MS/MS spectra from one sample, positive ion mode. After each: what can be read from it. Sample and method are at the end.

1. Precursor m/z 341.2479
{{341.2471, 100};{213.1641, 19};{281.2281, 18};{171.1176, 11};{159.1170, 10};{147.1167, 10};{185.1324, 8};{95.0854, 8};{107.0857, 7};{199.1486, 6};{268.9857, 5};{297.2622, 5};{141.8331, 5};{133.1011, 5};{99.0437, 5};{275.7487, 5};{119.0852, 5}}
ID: Composition C23H33O2+; not identified further. A better scan would help confirm this. Eluted at 275 s.
Ranked candidates for C23H32O2 [M+H]+: Medrogestone, CC(=O)C1(C)CCC2C3C=C(C)C4=CC(=O)CCC4(C)C3CCC21C (42%) | C=C1CCCOC12CCC1C3CCC4=CC(=O)CCC4C3CCC12C (11%) | CC12CCC(O)CC1=CCC1C2CCC2(C)C(c3ccoc3)CCC12 (4%) | something else (43%)

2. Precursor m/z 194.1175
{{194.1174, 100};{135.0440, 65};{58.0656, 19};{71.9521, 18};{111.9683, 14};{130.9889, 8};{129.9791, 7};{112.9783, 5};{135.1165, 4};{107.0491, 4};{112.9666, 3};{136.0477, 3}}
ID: Likely formula C11H16NO2 ([M]+, ion C11H16NO2+). Eluted at 281 s.
Ranked candidates for C11H16NO2 [M]+: (4-carboxyphenyl)methyl-trimethylazanium, C[N+](C)(C)Cc1ccc(C(=O)O)cc1 (48%) | (3-carboxyphenyl)methyl-trimethylazanium, C[N+](C)(C)Cc1cccc(C(=O)O)c1 (3%) | something else (49%)

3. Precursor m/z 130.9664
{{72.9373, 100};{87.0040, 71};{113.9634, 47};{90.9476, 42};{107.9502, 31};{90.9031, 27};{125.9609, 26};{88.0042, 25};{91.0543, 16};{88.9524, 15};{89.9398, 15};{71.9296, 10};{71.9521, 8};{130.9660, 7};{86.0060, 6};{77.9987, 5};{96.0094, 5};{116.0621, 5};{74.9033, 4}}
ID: Reads as inorganic or metal-containing ion. Eluted at 301 s.

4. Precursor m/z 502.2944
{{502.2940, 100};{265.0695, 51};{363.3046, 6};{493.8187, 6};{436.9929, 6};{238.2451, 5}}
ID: Best ion formula, uncertain: C27H45NNaO4S+. This ion alone may not settle the call. Eluted at 283 s.

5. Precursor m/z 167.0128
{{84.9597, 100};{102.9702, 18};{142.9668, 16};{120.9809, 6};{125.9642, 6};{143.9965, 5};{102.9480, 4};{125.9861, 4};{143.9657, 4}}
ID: Reads as inorganic or metal-containing ion. Eluted at 284 s.

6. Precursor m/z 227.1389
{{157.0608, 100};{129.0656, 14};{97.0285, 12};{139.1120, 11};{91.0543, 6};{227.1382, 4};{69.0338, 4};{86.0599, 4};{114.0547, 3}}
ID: [M+H]+ of C11H18N2O3, probably pentobarbital, CCCC(C)C1(CC)C(=O)NC(=O)NC1=O. Class: Diazines. Eluted at 300 s.
Ranked candidates for C11H18N2O3 [M+H]+: pentobarbital, CCCC(C)C1(CC)C(=O)NC(=O)NC1=O (82%) | 5-ethyl-5-pentan-3-yl-1,3-diazinane-2,4,6-trione, CCC(CC)C1(CC)C(=O)NC(=O)NC1=O (4%) | Amobarbital, CCC1(CCC(C)C)C(=O)N=C(O)NC1=O (3%) | something else (11%)

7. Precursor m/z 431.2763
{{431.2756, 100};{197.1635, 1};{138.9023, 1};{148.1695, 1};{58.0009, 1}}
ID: Best ion formula, uncertain: C24H40NaO5+. A better scan would help confirm this. Eluted at 284 s.

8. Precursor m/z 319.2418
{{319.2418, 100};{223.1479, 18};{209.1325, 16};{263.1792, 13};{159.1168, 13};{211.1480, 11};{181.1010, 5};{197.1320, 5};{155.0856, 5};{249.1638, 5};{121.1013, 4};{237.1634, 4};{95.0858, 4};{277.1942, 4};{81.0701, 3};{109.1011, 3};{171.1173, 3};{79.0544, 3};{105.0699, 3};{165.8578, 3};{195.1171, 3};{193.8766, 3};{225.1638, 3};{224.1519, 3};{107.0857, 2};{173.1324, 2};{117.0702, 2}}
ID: Best ion formula, uncertain: C24H31+. A better scan would help confirm this. Eluted at 271 s.

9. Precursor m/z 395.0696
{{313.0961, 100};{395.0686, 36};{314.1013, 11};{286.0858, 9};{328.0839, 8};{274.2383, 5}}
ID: Peaks explained: 313.0961 C20H13N2O2+, 286.0858 C19H12NO2+. [M+H]+ of C20H14N2O5S; best candidate, uncertain: 1-amino-4-anilino-9,10-dioxoanthracene-2-sulfonic acid, Nc1c(S(=O)(=O)O)cc(Nc2ccccc2)c2c1C(=O)c1ccccc1C2=O. Class: Anthracenes. Eluted at 300 s.
Ranked candidates for C20H14N2O5S [M+H]+: 1-amino-4-anilino-9,10-dioxoanthracene-2-sulfonic acid, Nc1c(S(=O)(=O)O)cc(Nc2ccccc2)c2c1C(=O)c1ccccc1C2=O (67%) | O=c1c2c([nH]c3ccccc13)Cc1c([nH]c3cccc(S(=O)(=O)O)c3c1=O)C2 (8%) | 1,3-diamino-9,10-dioxo-4-phenylanthracene-2-sulfonic acid, Nc1c2c(c(-c3ccccc3)c(N)c1S(=O)(=O)O)C(=O)c1ccccc1C2=O (3%) | something else (22%)

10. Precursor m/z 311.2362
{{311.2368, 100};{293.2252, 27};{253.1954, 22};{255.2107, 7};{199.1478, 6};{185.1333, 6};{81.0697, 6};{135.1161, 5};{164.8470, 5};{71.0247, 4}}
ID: Best ion formula, uncertain: C22H31O+. Eluted at 276 s.
Ranked candidates for C22H32O2 [M+H-H2O]+: CC12CCC(O)CC1CCC1C2CCC23CC=CC(=O)C2CCC13 (16%) | CC12CCC(O)CC1CCC1C2CCC23C=CC(=O)CC2CCC13 (8%) | CC12CCC(O)CC1CCC1C2CCC23C(=O)C=CCC2CCC13 (4%) | something else (72%)

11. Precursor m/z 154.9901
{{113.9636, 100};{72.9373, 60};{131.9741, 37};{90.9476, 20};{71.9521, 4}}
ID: Reads as inorganic or metal-containing ion. Eluted at 296 s.

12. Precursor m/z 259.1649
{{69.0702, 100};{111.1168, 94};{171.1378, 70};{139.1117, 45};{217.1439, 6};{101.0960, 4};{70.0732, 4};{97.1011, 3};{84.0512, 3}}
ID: Assigned ions: 171.1378 C10H19O2+, 139.1117 C9H15O+, 111.1168 C8H15+, 69.0702 C5H9+. Best ion formula, uncertain: C12H23N2O4+. Eluted at 298 s.

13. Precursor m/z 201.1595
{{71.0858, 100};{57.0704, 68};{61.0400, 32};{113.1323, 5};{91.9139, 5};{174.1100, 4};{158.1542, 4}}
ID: Assigned ions: 158.1542 C9H20NO+, 113.1323 C8H17+, 71.0858 C5H11+, 57.0704 C4H9+. Likely formula C10H20N2O2 ([M+H]+, ion C10H21N2O2+). Eluted at 272 s.

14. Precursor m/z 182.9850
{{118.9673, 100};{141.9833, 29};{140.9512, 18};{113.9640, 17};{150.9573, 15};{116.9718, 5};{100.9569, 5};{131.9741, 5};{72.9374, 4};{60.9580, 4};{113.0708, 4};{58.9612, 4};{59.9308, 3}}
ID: Reads as inorganic or metal-containing ion. Eluted at 289 s.

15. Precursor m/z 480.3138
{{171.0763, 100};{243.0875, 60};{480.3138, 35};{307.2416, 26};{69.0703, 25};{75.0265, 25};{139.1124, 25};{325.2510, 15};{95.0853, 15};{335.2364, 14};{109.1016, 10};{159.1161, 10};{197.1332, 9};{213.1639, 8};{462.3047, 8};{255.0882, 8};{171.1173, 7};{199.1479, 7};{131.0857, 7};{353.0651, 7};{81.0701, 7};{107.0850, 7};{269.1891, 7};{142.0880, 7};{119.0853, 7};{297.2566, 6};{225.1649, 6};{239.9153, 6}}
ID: Best ion formula, uncertain: C27H46NO4S+. Eluted at 284 s.

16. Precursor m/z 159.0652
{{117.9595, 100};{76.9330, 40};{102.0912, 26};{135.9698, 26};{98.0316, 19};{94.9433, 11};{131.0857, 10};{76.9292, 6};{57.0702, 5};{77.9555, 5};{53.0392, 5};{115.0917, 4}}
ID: Reads as inorganic or metal-containing ion. Eluted at 296 s.

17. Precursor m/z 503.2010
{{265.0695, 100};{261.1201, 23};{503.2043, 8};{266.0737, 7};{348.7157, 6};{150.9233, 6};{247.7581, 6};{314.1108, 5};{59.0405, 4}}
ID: Unassigned. Eluted at 282 s.

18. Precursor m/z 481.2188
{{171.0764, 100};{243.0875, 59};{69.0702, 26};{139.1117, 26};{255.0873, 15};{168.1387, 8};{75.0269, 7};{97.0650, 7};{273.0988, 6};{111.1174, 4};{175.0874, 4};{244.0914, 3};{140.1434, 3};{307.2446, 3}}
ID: Tentative formulas, best first: C24H37N2O4S2+ (score 0.17, explains 94%). Low-mass fragments fit 171.0764 C7H11N2O3+, 168.1387 C10H18NO+, 139.1117 C9H15O+, 97.0650 C6H9O+, 69.0702 C5H9+. Eluted at 282 s.

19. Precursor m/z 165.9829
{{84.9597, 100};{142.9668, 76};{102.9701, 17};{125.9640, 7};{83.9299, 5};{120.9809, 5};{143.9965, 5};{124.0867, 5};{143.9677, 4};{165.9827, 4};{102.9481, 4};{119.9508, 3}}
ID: Reads as inorganic or metal-containing ion. Eluted at 292 s.

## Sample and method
Organism: Rattus
Acquired on: Q Exactive
Preparation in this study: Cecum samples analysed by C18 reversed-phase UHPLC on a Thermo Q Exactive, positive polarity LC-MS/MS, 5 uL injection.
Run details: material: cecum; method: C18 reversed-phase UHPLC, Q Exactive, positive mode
Study: SEED - Rat Cecum
